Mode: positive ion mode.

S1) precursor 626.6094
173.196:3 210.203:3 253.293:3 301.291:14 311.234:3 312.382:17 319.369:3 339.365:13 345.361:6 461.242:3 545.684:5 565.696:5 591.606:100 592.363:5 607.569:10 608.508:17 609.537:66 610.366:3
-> Ion formula probably C39H80NO4+. Much of the strong signal is not assigned to this ion. RT 25.4 min.

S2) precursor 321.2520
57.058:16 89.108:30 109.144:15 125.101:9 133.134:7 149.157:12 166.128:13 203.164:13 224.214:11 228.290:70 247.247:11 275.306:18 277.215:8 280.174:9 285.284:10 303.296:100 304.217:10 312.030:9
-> Ion formula C17H34N2NaO2+; adduct and structure open. Another ion of the same compound would help confirm this. Much of the strong signal is not assigned to this ion. RT 5.8 min.

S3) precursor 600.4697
97.102:9[C7H13+] 103.966:3 111.118:6[C8H15+] 117.092:11[C6H13O2+] 133.086:100[C6H13O3+] 135.136:3 169.168:4 169.196:6[C12H25+] 177.112:30[C8H17O4+] 193.048:3 302.249:4 302.756:4 342.111:3 360.258:3 465.463:3 478.365:3 485.316:4 534.987:4
-> [M+NH4]+ of C30H62O10: Polidocanol, CCCCCCCCCCCCOCCOCCOCCOCCOCCOCCOCCOCCOCCO, or an isomer much like it. Class: Organooxygen compounds. This scan alone may not settle the call. (p = 0.92). RT 5.6 min.
Chance of each structure for C30H62O10 [M+NH4]+: Polidocanol, CCCCCCCCCCCCOCCOCCOCCOCCOCCOCCOCCOCCOCCO: 0.42 | CCCCCCCCCCCCC(O)COCCOCCOCCOCCOCCOCCOCCOCCO: 0.04 | none of these: 0.54

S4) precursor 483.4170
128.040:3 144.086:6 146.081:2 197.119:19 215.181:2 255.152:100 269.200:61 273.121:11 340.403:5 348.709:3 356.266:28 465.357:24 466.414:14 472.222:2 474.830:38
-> Ion formula C28H55N2O4+; adduct and structure open. This scan alone may not settle the call. RT 11.4 min.

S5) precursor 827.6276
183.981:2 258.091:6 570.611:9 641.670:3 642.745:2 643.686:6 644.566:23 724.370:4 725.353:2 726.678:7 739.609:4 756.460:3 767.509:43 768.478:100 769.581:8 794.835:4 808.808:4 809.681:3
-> Ion formula probably C46H88N2O8P+. Much of the strong signal is not assigned to this ion. RT 16.6 min.

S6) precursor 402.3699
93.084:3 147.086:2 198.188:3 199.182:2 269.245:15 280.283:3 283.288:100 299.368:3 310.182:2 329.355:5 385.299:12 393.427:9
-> Tentative formulas, best first: C22H48N3O3+ 0.09. RT 7.8 min.

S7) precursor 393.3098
126.014:19 290.248:100[C19H32NO+] 335.297:59 349.308:7
-> Tentatively Myristamidopropyl betaine, CCCCCCCCCCCCCC(=O)NCCC[N+](C)(C)CC(=O)[O-] or a related isomer (C21H42N2O3, [M+Na]+). Class: Carboxylic acids and derivatives. This scan alone may not settle the call. (p = 0.69). RT 6.2 min.
Chance of each structure for C21H42N2O3 [M+Na]+: Myristamidopropyl betaine, CCCCCCCCCCCCCC(=O)NCCC[N+](C)(C)CC(=O)[O-]: 0.69 | none of these: 0.31

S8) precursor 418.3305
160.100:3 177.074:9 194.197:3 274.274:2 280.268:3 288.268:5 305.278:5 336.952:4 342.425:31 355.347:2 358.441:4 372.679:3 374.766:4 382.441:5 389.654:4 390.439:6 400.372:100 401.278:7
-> Ion formula C24H45NNaO3+; adduct and structure open. Another ion of the same compound would help confirm this. Much of the strong signal is not assigned to this ion. RT 8.6 min.

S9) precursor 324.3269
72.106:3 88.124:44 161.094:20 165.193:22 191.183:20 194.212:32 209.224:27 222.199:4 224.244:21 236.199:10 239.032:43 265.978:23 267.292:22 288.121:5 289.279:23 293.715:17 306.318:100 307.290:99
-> Ion formula probably C21H42NO+. Another ion of the same compound would help confirm this. Much of the strong signal is not assigned to this ion. RT 9.3 min.

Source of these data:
Organism or sample type: Homo sapiens
Acquired on: LTQ Orbitrap Velos
Preparation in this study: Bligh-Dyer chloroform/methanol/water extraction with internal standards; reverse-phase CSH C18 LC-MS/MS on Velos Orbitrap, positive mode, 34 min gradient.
Sample metadata: time: 48 h; material: cells; strain: HEK293T; treatment: viral protein M plasmid
Dataset: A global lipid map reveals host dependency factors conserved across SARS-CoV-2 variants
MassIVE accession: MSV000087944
